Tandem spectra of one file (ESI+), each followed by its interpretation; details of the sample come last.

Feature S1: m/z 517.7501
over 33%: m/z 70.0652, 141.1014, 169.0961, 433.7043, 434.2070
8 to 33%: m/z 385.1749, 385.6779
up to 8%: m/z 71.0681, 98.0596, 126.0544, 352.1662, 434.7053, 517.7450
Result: Small ions: 126.0544 C6H8NO2+, 98.0596 C5H8NO+, 70.0652 C4H8N+. No confident formula. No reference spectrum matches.

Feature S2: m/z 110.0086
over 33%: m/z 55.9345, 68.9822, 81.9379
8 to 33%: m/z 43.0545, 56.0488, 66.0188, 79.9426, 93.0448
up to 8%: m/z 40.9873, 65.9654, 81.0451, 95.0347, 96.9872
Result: Likely inorganic or metal-containing ion.

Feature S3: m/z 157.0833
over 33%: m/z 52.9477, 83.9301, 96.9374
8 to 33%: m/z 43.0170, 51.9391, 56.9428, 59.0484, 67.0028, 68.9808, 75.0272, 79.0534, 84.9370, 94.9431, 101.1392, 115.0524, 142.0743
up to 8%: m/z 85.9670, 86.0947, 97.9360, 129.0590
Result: Likely inorganic or metal-containing ion.

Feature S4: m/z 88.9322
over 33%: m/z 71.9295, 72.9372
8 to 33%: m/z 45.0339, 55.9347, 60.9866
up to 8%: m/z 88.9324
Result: Likely inorganic or metal-containing ion.

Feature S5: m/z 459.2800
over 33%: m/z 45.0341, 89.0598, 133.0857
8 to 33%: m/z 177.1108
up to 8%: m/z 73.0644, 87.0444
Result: [M+H]+ of C20H42O11, probably decaethylene glycol, OCCOCCOCCOCCOCCOCCOCCOCCOCCOCCO. Likely class: Organooxygen compounds.
Candidates for C20H42O11 [M+H]+, with the chance of each: decaethylene glycol, OCCOCCOCCOCCOCCOCCOCCOCCOCCOCCO (81%); not listed (19%)

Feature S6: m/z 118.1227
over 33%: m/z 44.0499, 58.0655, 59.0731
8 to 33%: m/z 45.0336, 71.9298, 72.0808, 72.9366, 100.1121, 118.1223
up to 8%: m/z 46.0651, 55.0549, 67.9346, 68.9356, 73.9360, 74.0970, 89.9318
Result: Losses from the precursor: H2O to 100.1121, C2H6O to 72.0808. Fragments: 100.1121 C6H14N+, 72.0808 C4H10N+, 58.0655 C3H8N+, 44.0499 C2H6N+. [M+H]+ of C6H15NO, probably N,N-Diethylethanolamine, CCN(CC)CCO. Likely class: Organonitrogen compounds.
Candidates for C6H15NO [M+H]+, with the chance of each: N,N-Diethylethanolamine, CCN(CC)CCO (79%); not listed (21%)

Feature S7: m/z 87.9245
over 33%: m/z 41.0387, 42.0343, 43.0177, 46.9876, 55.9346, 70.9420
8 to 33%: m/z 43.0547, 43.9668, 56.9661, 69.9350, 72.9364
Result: Likely inorganic or metal-containing ion.

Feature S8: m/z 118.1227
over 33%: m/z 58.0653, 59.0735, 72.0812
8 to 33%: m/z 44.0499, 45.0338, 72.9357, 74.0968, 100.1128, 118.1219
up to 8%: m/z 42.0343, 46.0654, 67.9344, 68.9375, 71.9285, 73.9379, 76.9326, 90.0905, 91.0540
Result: Losses from the precursor: H2O to 100.1128, C2H6O to 72.0812. Main product ions: 72.0812 C4H10N+, 58.0653 C3H8N+, 44.0499 C2H6N+. [M+H]+ of C6H15NO, probably N,N-Diethylethanolamine, CCN(CC)CCO. Likely class: Organonitrogen compounds.
Candidates for C6H15NO [M+H]+, with the chance of each: N,N-Diethylethanolamine, CCN(CC)CCO (79%); not listed (21%)

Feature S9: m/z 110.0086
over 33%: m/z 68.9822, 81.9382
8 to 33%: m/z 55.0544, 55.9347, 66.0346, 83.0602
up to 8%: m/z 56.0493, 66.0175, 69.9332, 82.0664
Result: Likely inorganic or metal-containing ion.

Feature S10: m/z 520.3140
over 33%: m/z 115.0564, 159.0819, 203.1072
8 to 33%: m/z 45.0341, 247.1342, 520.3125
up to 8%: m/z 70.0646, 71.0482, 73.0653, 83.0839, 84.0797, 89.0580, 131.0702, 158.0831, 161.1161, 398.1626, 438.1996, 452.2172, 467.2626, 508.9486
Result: Small ions: 73.0653 C4H9O+, 70.0646 C4H8N+. No confident formula. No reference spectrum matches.

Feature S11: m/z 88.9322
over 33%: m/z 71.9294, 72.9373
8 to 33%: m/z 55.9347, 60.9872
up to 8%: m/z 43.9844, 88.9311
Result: Likely inorganic or metal-containing ion.

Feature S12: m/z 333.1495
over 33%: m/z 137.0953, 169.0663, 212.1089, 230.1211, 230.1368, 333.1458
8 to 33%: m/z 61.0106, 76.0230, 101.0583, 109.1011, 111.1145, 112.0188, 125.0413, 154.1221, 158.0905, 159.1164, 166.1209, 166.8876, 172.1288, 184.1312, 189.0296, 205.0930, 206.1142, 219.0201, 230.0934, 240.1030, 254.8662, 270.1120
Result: Small ions: 159.1164 C12H15+, 109.1011 C8H13+. No confident formula. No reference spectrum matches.

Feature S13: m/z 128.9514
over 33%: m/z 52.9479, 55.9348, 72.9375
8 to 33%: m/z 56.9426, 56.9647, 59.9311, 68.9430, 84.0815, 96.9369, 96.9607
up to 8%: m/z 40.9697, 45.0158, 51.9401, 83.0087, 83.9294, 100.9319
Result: Likely inorganic or metal-containing ion.

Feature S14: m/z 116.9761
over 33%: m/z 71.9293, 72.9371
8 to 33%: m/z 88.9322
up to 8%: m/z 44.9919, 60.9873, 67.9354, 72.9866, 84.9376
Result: Likely inorganic or metal-containing ion.

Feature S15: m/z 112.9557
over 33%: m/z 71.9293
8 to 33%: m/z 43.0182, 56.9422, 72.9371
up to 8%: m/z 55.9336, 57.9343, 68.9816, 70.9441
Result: Likely inorganic or metal-containing ion.

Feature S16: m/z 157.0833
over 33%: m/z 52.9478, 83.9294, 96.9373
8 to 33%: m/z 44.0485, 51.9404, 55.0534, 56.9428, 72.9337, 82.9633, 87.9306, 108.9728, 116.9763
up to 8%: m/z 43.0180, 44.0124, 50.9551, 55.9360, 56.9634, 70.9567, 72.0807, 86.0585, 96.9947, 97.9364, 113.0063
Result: Small ions: 55.0534 C4H7+. No confident formula. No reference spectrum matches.

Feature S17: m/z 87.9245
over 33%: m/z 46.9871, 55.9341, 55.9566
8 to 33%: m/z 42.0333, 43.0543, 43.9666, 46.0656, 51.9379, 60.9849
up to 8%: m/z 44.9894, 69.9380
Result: No confident formula. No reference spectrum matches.

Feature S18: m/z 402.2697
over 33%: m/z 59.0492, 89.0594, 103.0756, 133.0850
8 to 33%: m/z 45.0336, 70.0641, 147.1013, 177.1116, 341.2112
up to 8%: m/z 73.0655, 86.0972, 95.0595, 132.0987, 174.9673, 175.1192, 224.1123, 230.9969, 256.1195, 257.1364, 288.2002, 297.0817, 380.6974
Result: Tentatively COCCOCCOCCOCCOCCOCCOCCOCCO (C17H36O9, [M+NH4]+). Likely class: Organooxygen compounds.
Candidates for C17H36O9 [M+NH4]+, with the chance of each: COCCOCCOCCOCCOCCOCCOCCOCCO (66%); not listed (34%)

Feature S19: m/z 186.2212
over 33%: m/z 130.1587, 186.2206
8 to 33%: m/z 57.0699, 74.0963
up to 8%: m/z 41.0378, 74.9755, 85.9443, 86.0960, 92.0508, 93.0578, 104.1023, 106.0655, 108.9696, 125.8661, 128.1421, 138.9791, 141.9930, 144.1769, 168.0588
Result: Losses from the precursor: C4H8 to 130.1587. Ion formula probably C12H28N+. The call may need more than this one scan.

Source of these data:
Source: Homo sapiens
Mass spectrometer: 6545 Q-TOF LC/MS
Dataset: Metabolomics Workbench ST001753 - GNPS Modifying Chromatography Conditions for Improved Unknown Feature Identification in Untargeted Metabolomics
Keywords: GNPS
